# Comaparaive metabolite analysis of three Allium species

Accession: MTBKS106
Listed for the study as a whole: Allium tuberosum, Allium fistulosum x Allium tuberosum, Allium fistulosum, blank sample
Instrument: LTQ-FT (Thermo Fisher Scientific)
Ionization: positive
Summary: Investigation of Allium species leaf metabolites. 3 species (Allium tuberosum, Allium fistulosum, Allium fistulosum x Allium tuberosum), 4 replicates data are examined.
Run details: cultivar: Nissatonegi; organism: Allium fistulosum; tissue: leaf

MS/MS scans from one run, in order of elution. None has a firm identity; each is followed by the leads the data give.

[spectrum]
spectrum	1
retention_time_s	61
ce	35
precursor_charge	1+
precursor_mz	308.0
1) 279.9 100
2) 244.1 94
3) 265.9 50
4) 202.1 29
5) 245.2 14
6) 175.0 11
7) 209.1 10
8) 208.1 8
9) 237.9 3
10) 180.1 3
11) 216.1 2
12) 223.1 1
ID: Likely inorganic or metal-containing ion. This scan alone may not settle the call. (p = 0.78)

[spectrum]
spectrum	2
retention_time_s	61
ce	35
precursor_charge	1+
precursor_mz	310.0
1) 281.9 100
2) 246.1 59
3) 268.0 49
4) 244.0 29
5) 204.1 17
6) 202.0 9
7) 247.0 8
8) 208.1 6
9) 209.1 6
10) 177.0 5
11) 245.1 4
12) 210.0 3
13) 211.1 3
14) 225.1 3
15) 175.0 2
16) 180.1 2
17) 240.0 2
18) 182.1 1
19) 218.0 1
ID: Likely inorganic or metal-containing ion. This scan alone may not settle the call. (p = 0.78)

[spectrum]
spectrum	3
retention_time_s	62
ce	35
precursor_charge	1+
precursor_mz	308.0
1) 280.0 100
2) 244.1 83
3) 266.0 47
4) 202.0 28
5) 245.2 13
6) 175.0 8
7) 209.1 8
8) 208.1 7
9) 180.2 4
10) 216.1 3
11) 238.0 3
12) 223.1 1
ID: Likely inorganic or metal-containing ion. This scan alone may not settle the call. (p = 0.78)

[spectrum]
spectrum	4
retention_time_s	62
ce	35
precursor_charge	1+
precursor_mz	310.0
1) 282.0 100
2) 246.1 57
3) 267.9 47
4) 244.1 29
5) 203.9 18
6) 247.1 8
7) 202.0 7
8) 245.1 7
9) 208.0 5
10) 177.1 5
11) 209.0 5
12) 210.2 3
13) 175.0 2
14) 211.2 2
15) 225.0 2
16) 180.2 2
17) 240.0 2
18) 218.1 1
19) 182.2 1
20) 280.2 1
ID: Likely inorganic or metal-containing ion. This scan alone may not settle the call. (p = 0.78)

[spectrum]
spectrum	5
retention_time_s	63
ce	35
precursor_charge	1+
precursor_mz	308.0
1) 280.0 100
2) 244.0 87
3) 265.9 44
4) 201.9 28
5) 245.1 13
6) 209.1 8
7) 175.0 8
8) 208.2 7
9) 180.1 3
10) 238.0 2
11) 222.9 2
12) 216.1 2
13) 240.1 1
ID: Likely inorganic or metal-containing ion. This scan alone may not settle the call. (p = 0.78)

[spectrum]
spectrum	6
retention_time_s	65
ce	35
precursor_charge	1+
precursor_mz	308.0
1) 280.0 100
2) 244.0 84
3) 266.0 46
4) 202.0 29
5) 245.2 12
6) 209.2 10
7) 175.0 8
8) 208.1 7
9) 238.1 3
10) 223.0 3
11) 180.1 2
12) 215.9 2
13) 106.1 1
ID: Likely inorganic or metal-containing ion. This scan alone may not settle the call. (p = 0.78)

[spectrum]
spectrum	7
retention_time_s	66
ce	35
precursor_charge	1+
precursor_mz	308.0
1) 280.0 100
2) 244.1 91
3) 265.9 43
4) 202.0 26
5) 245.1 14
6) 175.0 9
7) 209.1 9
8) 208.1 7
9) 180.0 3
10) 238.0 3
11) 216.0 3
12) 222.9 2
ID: Likely inorganic or metal-containing ion. This scan alone may not settle the call. (p = 0.78)

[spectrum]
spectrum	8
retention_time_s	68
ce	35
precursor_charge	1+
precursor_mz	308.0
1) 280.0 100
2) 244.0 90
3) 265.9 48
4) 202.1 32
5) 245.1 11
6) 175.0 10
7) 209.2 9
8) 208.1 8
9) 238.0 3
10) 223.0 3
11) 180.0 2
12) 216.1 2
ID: Likely inorganic or metal-containing ion. This scan alone may not settle the call. (p = 0.78)

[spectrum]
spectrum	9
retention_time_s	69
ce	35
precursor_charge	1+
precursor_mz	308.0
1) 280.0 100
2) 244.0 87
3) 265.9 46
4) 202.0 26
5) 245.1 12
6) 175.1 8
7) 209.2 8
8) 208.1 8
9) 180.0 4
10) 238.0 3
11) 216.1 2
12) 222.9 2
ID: Likely inorganic or metal-containing ion. This scan alone may not settle the call. (p = 0.78)

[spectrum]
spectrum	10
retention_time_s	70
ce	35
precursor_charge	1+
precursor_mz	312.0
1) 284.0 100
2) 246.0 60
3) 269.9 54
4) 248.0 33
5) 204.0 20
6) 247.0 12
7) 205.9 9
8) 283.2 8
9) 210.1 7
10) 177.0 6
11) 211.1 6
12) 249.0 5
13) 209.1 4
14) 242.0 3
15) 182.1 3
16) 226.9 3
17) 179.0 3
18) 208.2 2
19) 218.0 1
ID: Likely inorganic or metal-containing ion. This scan alone may not settle the call. (p = 0.78)

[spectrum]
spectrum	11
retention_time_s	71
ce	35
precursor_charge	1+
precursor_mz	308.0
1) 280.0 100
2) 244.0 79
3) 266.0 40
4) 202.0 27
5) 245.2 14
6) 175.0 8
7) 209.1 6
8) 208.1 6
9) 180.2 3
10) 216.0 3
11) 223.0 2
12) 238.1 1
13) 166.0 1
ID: Likely inorganic or metal-containing ion. This scan alone may not settle the call. (p = 0.78)

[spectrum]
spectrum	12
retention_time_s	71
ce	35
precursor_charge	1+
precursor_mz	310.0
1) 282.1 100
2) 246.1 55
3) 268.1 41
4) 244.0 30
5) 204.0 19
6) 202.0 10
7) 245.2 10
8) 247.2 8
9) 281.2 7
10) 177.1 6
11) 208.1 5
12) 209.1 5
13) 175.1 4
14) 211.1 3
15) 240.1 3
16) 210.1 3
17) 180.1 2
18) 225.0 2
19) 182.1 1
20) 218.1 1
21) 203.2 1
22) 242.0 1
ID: Likely inorganic or metal-containing ion. This scan alone may not settle the call. (p = 0.78)

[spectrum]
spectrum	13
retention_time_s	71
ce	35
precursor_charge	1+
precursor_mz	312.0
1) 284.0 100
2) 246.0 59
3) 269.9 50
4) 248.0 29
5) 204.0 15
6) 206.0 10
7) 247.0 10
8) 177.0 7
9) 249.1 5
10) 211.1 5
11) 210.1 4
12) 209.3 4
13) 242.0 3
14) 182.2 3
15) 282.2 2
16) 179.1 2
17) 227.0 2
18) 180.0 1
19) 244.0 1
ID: Likely inorganic or metal-containing ion. This scan alone may not settle the call. (p = 0.78)

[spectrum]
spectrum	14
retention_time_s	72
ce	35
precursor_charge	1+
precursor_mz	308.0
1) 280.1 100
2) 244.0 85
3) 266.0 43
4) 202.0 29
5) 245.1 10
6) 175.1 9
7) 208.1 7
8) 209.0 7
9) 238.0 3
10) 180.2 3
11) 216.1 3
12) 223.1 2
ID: Likely inorganic or metal-containing ion. This scan alone may not settle the call. (p = 0.78)

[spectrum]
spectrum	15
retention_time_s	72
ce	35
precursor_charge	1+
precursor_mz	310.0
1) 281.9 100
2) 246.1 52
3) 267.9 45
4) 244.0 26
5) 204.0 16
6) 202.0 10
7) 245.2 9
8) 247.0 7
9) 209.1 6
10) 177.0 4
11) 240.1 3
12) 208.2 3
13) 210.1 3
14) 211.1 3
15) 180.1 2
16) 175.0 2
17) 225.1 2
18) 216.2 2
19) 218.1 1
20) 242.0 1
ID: Likely inorganic or metal-containing ion. This scan alone may not settle the call. (p = 0.78)

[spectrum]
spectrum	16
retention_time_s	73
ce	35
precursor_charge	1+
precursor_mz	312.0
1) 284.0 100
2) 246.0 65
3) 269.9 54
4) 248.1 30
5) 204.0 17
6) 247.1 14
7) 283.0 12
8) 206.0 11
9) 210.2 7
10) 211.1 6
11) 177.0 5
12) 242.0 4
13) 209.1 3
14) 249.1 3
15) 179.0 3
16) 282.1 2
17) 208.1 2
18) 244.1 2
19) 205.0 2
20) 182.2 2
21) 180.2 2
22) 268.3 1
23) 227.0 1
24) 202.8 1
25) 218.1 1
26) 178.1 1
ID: Likely inorganic or metal-containing ion. This scan alone may not settle the call. (p = 0.78)
